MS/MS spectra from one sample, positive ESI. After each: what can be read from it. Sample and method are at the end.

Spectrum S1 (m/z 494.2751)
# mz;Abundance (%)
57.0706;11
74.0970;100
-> Ion formula probably C26H40NO8+. A better scan would help confirm this. RT 6.6 min.
Annotated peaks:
  m/z 57.0706 C4H9+
  m/z 74.0970 C4H12N+

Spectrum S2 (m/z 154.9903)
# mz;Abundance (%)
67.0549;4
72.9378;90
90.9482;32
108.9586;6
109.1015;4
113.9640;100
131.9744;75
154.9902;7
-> Reads as inorganic or metal-containing ion. RT 6.6 min.

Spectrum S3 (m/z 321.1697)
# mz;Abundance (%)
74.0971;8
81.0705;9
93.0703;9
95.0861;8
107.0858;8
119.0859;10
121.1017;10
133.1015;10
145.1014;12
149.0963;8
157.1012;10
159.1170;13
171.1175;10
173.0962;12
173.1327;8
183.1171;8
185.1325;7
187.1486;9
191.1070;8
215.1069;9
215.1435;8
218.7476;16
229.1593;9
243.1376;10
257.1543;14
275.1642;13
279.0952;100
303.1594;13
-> Ion C18H25O5+, likely [M+H]+ of C18H24O5; structure open. RT 6.6 min.

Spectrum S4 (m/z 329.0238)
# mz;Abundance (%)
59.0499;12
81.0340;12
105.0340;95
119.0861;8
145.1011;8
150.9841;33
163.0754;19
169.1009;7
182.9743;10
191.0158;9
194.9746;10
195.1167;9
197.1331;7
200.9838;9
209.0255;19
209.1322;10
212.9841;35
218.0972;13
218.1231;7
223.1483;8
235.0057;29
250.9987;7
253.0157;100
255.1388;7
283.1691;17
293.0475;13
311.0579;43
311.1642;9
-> Mass differences fit HCl to 293.0475. Small ions: 119.0861 C9H11+, 81.0340 C5H5O+. RT 6.8 min.

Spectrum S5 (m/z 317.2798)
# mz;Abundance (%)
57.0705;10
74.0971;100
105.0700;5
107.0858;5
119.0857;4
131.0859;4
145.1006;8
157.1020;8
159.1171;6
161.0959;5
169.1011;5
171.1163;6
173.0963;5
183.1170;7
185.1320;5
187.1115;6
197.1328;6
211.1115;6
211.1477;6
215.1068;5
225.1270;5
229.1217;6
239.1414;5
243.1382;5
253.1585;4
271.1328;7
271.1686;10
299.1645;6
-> Small ions: 107.0858 C8H11+, 105.0700 C8H9+, 74.0971 C4H12N+, 57.0705 C4H9+. Tentative formulas, best first: C17H37N2O3+ (39% of fragment height). RT 6.8 min.

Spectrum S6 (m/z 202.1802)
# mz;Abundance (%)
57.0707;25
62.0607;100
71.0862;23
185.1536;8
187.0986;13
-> [M+H]+ of C11H23NO2, probably N-(2-hydroxyethyl)nonanamide, CCCCCCCCC(=O)NCCO. Likely class: Organonitrogen compounds. RT 6.8 min.
Ranked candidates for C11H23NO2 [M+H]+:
  N-(2-hydroxyethyl)nonanamide, CCCCCCCCC(=O)NCCO: 71%
  N-(2-hydroxyethyl)-7-methyloctanamide, CC(C)CCCCCC(=O)NCCO: 8%
  none of these: 21%
Annotated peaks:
  m/z 57.0707 C4H9+ (*CCCC)
  m/z 62.0607 C2H8NO+
  m/z 71.0862 C5H11+ (*CCCCC)
  m/z 185.1536 C11H21O2+

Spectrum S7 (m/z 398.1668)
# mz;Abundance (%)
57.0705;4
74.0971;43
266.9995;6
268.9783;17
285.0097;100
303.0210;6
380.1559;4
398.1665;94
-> Reads as siloxane background ion. RT 6.8 min.

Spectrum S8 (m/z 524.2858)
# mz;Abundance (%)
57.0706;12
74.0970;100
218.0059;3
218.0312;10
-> Ion formula probably C27H42NO9+. A better scan would help confirm this. RT 6.9 min.
Annotated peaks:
  m/z 57.0706 C4H9+
  m/z 74.0970 C4H12N+

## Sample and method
Source given for the study: environmental samples
Instrument: Q Exactive
Preparation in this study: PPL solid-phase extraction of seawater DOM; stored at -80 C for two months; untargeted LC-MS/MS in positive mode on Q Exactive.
Method: LC-MS/MS positive mode, Q Exactive
Material: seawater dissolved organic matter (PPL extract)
Setting: shipboard incubation experiment
Study: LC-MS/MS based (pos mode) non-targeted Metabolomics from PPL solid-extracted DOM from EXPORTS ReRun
